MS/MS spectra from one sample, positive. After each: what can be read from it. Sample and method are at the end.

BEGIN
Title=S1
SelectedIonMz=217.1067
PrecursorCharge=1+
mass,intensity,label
83.050,15,C5H7O+
87.045,5,
89.060,11,C4H9O2+
101.060,15,C5H9O2+
111.044,52,C6H7O2+
112.048,6,
127.077,5,
129.055,22,C6H9O3+ (loss of C4H8O2)
155.070,95,
156.073,10,
173.081,75,C8H13O4+ (loss of C2H4O)
174.087,7,
193.947,6,
194.943,80,
195.946,10,
199.096,8,C10H15O4+ (loss of H2O)
212.955,8,
217.106,100,precursor
END
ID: [M+H]+ of C10H16O5; best candidate, uncertain: Lactone G (AA-DEG), O=C1CCCCC(=O)OCCOCCO1. This scan alone may not settle the call. Observed at 0.2 min.
Candidates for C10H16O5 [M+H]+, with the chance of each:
Lactone G (AA-DEG), O=C1CCCCC(=O)OCCOCCO1, p=0.58
something else, p=0.42

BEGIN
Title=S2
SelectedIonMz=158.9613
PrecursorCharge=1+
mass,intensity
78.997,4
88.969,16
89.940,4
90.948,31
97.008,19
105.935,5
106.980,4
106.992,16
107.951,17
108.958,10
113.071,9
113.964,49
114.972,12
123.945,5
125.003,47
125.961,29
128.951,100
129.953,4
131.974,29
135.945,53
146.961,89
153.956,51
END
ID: Likely inorganic or metal-containing ion. Observed at 0.3 min.

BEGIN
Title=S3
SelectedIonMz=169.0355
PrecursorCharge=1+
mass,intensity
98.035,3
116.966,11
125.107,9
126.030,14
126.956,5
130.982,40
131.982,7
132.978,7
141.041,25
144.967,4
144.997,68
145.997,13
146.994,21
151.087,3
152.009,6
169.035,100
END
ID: Ion formula C5H5N4O3+; adduct and structure open. Observed at 0.5 min.

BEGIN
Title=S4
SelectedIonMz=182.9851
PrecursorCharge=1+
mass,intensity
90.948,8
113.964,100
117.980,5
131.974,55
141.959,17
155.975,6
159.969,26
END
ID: Likely inorganic or metal-containing ion. Observed at 0.2 min.

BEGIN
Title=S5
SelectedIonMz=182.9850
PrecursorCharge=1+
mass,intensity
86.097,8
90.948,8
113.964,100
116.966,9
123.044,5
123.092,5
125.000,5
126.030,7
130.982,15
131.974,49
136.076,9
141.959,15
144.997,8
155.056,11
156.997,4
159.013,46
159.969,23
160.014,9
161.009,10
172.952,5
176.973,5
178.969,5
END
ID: Likely inorganic or metal-containing ion. Observed at 0.5 min.

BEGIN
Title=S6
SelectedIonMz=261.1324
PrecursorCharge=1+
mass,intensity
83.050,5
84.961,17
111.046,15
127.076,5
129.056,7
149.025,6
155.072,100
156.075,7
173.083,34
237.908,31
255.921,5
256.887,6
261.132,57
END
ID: Likely magnesium adduct ion: MgC12H19N3O2+. Observed at 0.2 min.

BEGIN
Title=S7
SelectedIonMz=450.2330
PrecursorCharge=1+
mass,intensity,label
111.045,16,C6H7O2+
155.070,100,
156.076,11,
173.083,19,C11H11NO+•
217.107,16,C10H17O5+
389.180,12,C18H29O9+ (loss of C2H7NO)
433.206,91,C20H33O10+ (loss of NH3)
434.210,31,
END
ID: Likely 1,4,7,14,17,20-hexaoxacyclohexacosane-8,13,21,26-tetrone, O=C1CCCCC(=O)OCCOCCOC(=O)CCCCC(=O)OCCOCCO1 (C20H32O10, [M+NH4]+). Observed at 0.3 min.
Candidates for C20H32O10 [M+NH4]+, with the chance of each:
1,4,7,14,17,20-hexaoxacyclohexacosane-8,13,21,26-tetrone, O=C1CCCCC(=O)OCCOCCOC(=O)CCCCC(=O)OCCOCCO1, p=0.74
something else, p=0.26

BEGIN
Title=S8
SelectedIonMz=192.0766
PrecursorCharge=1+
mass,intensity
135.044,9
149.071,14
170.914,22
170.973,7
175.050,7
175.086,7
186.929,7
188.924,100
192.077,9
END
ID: Tentative composition C9H10N3O2+. Some main peaks are unassigned, so the spectrum may be mixed. Observed at 0.5 min.

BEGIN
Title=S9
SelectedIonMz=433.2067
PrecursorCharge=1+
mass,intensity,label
83.050,7,C5H7O+
111.044,15,C6H7O2+
127.076,5,C7H11O2+
129.055,4,C6H9O3+
155.070,100,
156.074,10,
173.081,21,C8H13O4+
217.107,15,C10H17O5+
389.180,8,C18H29O9+ (loss of C2H4O)
433.207,36,precursor
END
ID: [M+H]+ of C20H32O10; best candidate, uncertain: 1,4,7,14,17,20-hexaoxacyclohexacosane-8,13,21,26-tetrone, O=C1CCCCC(=O)OCCOCCOC(=O)CCCCC(=O)OCCOCCO1. Likely class: Carboxylic acids and derivatives. Observed at 0.4 min.
Candidates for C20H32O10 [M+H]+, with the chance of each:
1,4,7,14,17,20-hexaoxacyclohexacosane-8,13,21,26-tetrone, O=C1CCCCC(=O)OCCOCCOC(=O)CCCCC(=O)OCCOCCO1, p=0.67
something else, p=0.33

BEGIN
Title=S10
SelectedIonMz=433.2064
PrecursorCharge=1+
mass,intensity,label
83.050,7,C5H7O+
111.044,14,C6H7O2+
127.075,4,C7H11O2+
129.055,5,C6H9O3+
155.070,100,
156.074,11,
173.081,21,C8H13O4+
217.107,15,C10H17O5+
389.180,9,C18H29O9+ (loss of C2H4O)
433.206,39,precursor
END
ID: [M+H]+ of C20H32O10; best candidate, uncertain: 1,4,7,14,17,20-hexaoxacyclohexacosane-8,13,21,26-tetrone, O=C1CCCCC(=O)OCCOCCOC(=O)CCCCC(=O)OCCOCCO1. Observed at 0.5 min.
Candidates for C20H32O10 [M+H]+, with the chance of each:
1,4,7,14,17,20-hexaoxacyclohexacosane-8,13,21,26-tetrone, O=C1CCCCC(=O)OCCOCCOC(=O)CCCCC(=O)OCCOCCO1, p=0.67
something else, p=0.33

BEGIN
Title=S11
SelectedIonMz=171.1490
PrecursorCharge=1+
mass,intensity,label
83.050,13,C5H7O+ (loss of C4H12N2)
83.086,10,C6H11+ (loss of C3H8N2O)
85.030,4,
89.071,70,C3H9N2O+ (loss of C6H10)
90.076,3,
101.060,11,
111.044,20,
129.056,16,
155.070,22,
171.149,100,precursor
END
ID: Tentative composition C9H19N2O+. Observed at 0.1 min.
Candidates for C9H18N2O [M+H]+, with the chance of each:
2-amino-N-cyclohexylpropanamide, CC(N)C(=O)NC1CCCCC1, p=0.08
3-Cyclohexyl-1,1-dimethylurea, CN(C)C(=O)NC1CCCCC1, p=0.06
something else, p=0.86

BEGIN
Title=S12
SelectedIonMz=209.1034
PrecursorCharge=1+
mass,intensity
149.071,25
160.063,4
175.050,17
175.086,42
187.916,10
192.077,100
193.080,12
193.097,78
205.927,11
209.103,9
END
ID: Likely formula C9H12N4O2 ([M+H]+, ion C9H13N4O2+). Some main peaks are unassigned, so the spectrum may be mixed. Observed at 0.5 min.

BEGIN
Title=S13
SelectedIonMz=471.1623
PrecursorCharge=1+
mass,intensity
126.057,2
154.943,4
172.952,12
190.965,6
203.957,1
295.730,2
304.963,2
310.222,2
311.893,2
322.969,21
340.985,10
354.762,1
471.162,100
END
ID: Tentative composition C20H32KO10+. This ion alone may not settle the call. Observed at 0.4 min.

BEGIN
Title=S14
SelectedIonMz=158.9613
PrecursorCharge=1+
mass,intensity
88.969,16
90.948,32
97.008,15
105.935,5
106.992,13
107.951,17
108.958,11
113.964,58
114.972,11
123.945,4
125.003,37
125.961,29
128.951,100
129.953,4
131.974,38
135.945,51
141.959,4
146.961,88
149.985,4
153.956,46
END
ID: Likely inorganic or metal-containing ion. Observed at 0.2 min.

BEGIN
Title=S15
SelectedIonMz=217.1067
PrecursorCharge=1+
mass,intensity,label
83.051,15,
85.066,5,
87.045,6,
89.060,8,C4H9O2+
101.061,12,
111.044,46,C6H7O2+
112.049,4,
127.077,4,
129.056,20,
155.070,100,
156.074,11,
173.081,64,C8H13O4+ (loss of C2H4O)
174.084,9,
199.096,9,C10H15O4+ (loss of H2O)
217.107,69,precursor
END
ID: Tentative composition C10H17O5+. This scan alone may not settle the call. Observed at 0.1 min.

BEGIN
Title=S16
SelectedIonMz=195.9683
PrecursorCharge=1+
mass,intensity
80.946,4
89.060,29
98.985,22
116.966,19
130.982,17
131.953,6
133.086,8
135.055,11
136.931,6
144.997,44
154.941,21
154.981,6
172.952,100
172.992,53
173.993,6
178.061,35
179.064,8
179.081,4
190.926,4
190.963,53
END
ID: Likely inorganic or metal-containing ion. This scan alone may not settle the call. Observed at 0.5 min.

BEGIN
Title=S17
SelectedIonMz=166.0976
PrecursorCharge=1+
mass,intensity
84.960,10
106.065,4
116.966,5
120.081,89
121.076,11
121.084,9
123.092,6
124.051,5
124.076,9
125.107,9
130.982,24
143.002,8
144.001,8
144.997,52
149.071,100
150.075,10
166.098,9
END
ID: Likely formula C8H11N3O ([M+H]+, ion C8H12N3O+). Observed at 0.5 min.

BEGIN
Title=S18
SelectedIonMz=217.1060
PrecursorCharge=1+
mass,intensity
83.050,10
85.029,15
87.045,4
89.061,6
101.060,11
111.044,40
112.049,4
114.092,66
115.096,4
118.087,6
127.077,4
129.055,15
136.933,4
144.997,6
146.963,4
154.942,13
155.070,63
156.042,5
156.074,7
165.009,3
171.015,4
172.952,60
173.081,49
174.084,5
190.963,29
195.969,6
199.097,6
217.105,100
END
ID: Low-mass fragments fit 129.055 C6H9O3+, 114.092 C6H12NO+, 111.044 C6H7O2+, 101.060 C5H9O2+, 85.029 C4H5O2+, 83.050 C5H7O+. Observed at 0.4 min.

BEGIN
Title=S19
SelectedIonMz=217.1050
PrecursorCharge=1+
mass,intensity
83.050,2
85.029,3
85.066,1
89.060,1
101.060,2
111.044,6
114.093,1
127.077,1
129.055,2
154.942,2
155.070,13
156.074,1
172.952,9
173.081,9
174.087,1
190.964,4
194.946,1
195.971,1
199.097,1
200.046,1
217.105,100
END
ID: Low-mass fragments fit 89.060 C4H9O2+. Observed at 0.5 min.

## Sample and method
Organism: Homo sapiens
Acquired on: Q Exactive
Preparation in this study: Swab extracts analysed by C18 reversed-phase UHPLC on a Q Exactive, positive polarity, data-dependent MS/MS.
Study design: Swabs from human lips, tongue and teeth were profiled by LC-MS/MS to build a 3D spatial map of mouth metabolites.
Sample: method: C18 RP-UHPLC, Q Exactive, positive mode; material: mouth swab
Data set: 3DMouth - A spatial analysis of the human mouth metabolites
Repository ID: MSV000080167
